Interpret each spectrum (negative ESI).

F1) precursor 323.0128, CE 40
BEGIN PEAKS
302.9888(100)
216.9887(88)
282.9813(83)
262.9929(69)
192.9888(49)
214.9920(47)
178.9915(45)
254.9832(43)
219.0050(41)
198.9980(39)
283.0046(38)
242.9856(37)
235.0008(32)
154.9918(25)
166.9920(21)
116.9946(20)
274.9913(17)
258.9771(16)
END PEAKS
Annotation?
Ranked ion formulas (unconfirmed): C13H8FN2O5S-, score 0.69. If C13H8FN2O5S-: peaks explained: 283.0046 C12H8FO5S-, 116.9946 C2HN2O4-. Precursor loses C2H4O2 to 262.9929. The spectrum may be mixed. Retention time: 375 s.

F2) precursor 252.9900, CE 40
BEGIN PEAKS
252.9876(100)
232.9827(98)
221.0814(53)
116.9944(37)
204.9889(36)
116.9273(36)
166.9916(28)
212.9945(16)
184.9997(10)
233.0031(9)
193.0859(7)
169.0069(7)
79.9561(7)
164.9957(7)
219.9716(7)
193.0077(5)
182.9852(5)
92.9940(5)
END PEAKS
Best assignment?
Probably not a sample metabolite as such: copper adduct ion, CuC9H11O3Na-. Confidence 0.60. The spectrum may be mixed. Retention time: 375 s.

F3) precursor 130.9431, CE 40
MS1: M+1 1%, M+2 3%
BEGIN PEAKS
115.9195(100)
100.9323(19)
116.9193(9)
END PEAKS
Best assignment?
Likely inorganic or metal-containing ion. Confidence 0.80. Retention time: 376 s.

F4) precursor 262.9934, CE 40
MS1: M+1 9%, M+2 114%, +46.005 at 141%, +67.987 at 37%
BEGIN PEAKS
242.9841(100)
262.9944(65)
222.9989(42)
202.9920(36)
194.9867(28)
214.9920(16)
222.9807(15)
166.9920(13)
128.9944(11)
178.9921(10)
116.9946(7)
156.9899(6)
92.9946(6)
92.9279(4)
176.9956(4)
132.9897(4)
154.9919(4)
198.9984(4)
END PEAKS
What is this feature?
Best ion formula, uncertain: C11HF6O-. Another ion of the same compound would help confirm this. Confidence 0.73. Retention time: 376 s.
Peak formulas, by exact mass: 92.9946: C3F3-; 116.9946: C5F3-; 132.9897: C5F3O-; 178.9921: C7F5- (loss of C4HFO); 194.9867: C7F5O- (loss of C4HF); 262.9944: C11HF6O- (precursor)

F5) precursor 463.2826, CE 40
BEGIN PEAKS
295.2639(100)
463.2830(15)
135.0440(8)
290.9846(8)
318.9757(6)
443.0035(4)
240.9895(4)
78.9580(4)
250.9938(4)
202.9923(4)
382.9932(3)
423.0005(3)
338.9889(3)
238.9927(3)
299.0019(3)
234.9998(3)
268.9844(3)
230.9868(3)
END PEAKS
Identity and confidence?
Ion C23H44O7P-, likely [M-H]- of C23H45O7P; structure open. A better scan would help confirm this. Confidence 0.88. The spectrum may be mixed. Retention time: 376 s.
Peak formulas, by exact mass: 135.0440: C8H7O2-; 295.2639: C19H35O2-; 463.2830: C23H44O7P- (precursor)

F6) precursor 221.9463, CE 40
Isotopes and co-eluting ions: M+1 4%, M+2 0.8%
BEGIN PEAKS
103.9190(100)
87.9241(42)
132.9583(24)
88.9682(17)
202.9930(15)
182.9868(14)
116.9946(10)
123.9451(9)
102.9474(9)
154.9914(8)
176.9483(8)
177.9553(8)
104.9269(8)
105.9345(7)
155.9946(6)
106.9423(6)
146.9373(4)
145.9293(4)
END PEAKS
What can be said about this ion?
Likely inorganic or metal-containing ion. Confidence 0.80. Retention time: 376 s.

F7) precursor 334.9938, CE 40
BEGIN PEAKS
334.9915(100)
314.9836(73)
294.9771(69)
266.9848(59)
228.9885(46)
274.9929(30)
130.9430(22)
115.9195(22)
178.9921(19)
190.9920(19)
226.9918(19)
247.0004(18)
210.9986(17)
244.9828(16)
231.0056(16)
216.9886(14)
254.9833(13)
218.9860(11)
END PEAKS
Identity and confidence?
Precursor loses HF to 314.9836. The spectrum may be mixed. Retention time: 377 s.

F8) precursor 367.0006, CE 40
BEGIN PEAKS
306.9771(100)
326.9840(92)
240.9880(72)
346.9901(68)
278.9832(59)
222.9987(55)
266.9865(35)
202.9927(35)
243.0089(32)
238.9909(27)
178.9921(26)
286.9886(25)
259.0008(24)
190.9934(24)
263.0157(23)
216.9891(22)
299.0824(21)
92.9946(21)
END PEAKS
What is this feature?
Precursor loses HF to 346.9901, C2H4O2 to 306.9771. The spectrum may be mixed. Retention time: 377 s.

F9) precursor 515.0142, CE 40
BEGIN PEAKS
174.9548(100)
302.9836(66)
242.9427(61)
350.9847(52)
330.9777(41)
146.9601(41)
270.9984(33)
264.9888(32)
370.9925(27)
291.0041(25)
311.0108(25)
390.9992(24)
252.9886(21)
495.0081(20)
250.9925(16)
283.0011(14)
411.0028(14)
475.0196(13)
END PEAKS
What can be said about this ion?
Likely inorganic or metal-containing ion. A better scan would help confirm this. Confidence 0.78. The spectrum may be mixed. Retention time: 378 s.

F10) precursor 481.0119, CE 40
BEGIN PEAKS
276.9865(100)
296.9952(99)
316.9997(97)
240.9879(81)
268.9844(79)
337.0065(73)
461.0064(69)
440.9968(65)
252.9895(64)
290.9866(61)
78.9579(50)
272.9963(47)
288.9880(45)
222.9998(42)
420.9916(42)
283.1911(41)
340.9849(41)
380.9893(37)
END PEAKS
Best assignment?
Precursor loses HF to 461.0064, C2H4O2 to 420.9916. The spectrum may be mixed. Retention time: 378 s.

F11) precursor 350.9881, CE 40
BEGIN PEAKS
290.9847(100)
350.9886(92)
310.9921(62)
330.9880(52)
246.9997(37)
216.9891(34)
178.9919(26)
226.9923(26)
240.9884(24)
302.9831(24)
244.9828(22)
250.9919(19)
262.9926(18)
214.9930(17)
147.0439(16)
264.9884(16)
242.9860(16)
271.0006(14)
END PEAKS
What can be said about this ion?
Unknown. The spectrum may be mixed. Retention time: 379 s.

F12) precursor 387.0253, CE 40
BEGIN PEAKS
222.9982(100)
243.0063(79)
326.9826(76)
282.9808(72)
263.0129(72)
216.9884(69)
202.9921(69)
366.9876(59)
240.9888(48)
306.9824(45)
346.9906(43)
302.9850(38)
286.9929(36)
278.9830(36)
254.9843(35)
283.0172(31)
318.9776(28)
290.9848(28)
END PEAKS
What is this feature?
Ranked ion formulas (unconfirmed): C15H10F3N2O5S-, score 0.08. Precursor loses C5H8O4 to 254.9843. The spectrum may be mixed. Retention time: 379 s.

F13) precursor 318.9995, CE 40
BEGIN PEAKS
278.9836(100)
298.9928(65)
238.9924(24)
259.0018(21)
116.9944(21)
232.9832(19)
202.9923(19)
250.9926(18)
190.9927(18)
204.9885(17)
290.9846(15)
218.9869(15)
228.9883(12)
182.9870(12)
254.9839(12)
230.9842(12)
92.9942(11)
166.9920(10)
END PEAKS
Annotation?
Precursor loses HF to 298.9928. The spectrum may be mixed. Retention time: 379 s.

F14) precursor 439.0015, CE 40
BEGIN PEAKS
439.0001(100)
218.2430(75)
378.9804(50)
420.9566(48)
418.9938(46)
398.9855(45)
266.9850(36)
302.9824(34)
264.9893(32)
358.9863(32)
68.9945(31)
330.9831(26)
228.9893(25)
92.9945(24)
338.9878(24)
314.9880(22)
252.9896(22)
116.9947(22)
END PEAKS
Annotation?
Precursor loses HF to 418.9938, C2H4O2 to 378.9804. The spectrum may be mixed. Retention time: 380 s.

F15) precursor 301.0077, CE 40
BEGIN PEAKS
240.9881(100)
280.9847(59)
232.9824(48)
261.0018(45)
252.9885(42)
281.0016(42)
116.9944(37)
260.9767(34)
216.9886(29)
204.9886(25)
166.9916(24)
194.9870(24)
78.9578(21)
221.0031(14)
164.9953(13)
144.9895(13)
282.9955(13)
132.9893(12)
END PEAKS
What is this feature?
Precursor loses HF to 281.0016. The spectrum may be mixed. Retention time: 380 s.

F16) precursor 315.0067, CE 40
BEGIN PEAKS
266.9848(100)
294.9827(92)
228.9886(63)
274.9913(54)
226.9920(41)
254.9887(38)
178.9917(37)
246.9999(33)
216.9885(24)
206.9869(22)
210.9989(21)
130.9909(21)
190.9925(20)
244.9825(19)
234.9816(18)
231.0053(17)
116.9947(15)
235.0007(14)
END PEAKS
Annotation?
Probably not a sample metabolite as such: cobalt adduct ion, CoC7H16N2O6S-. Confidence 0.58. The spectrum may be mixed. Retention time: 380 s.

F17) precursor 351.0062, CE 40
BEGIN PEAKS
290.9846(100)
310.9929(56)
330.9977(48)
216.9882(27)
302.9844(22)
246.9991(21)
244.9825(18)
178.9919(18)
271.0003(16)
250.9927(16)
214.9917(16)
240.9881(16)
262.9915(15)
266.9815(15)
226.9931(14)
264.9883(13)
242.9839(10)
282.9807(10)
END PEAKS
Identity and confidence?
Precursor loses HF to 330.9977, C2H4O2 to 290.9846. The spectrum may be mixed. Retention time: 381 s.

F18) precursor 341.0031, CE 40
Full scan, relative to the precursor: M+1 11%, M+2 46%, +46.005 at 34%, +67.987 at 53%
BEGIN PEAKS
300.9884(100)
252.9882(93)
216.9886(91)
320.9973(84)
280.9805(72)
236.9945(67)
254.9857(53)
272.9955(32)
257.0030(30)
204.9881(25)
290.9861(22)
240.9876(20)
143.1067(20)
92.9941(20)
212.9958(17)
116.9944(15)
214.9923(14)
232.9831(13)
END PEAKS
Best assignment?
Precursor loses HF to 320.9973, C2H4O2 to 280.9805. Retention time: 382 s.

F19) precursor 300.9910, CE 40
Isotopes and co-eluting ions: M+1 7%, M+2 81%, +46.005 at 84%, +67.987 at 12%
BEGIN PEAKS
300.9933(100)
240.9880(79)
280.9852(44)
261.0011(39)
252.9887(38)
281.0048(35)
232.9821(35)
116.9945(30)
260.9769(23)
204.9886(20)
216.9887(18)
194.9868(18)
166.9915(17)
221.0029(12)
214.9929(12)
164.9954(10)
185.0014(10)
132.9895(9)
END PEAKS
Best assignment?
Precursor loses HF to 280.9852, CH4S to 252.9887. Retention time: 382 s.

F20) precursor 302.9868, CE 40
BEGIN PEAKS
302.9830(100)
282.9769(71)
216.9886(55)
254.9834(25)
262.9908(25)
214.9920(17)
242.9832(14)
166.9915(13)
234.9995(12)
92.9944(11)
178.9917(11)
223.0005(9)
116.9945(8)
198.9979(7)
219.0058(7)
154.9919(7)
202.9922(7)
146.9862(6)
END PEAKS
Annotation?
Precursor loses HF to 282.9769, CH4S to 254.9834. The spectrum may be mixed. Retention time: 382 s.

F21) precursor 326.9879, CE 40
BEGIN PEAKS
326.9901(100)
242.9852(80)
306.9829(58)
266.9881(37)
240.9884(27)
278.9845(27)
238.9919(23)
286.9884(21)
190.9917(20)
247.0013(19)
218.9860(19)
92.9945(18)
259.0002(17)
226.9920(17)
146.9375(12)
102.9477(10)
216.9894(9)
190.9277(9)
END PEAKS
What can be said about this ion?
Precursor loses CH4S to 278.9845, C3H2O3 to 240.9884. The spectrum may be mixed. Retention time: 382 s.

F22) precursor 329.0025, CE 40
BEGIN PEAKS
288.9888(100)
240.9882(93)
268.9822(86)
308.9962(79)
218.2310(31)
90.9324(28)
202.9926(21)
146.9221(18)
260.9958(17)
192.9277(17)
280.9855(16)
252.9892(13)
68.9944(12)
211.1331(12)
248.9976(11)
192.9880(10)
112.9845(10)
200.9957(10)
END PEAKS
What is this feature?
Precursor loses HF to 308.9962, C2H4O2 to 268.9822. The spectrum may be mixed. Retention time: 383 s.

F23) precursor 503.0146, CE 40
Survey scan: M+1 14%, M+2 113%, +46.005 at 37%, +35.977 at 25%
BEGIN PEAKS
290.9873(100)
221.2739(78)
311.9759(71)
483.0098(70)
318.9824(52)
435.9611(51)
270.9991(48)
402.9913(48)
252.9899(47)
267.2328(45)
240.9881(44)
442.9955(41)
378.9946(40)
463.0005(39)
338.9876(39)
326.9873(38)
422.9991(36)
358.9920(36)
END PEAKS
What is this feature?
Precursor loses HF to 483.0098, C2H4O2 to 442.9955. Retention time: 383 s.

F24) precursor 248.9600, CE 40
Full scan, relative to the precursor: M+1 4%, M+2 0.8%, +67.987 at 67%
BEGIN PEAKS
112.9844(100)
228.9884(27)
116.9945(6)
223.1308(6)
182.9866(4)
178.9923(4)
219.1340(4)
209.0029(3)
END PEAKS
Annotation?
Probably not a sample metabolite as such: salt cluster ion, C4O4F6Na-. Confidence 0.97. Retention time: 384 s.

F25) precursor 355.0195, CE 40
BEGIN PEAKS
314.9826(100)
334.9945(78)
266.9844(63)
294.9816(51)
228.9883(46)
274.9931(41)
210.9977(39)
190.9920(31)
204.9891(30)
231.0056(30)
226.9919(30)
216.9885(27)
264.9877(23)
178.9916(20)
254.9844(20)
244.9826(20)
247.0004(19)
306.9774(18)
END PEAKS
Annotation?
Ranked ion formulas (unconfirmed): C10H16N2O6PS2-, score 0.10. The spectrum may be mixed. Retention time: 384 s.

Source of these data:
Sample origin: Edwardsiella tarda
Mass spectrometer: Agilent 6470A
Time: 5 h
Material: Bacterial cells
Medium: M9 minimal medium
Treatment: exogenous L-arginine
Strain: ATCC 15947
Sample: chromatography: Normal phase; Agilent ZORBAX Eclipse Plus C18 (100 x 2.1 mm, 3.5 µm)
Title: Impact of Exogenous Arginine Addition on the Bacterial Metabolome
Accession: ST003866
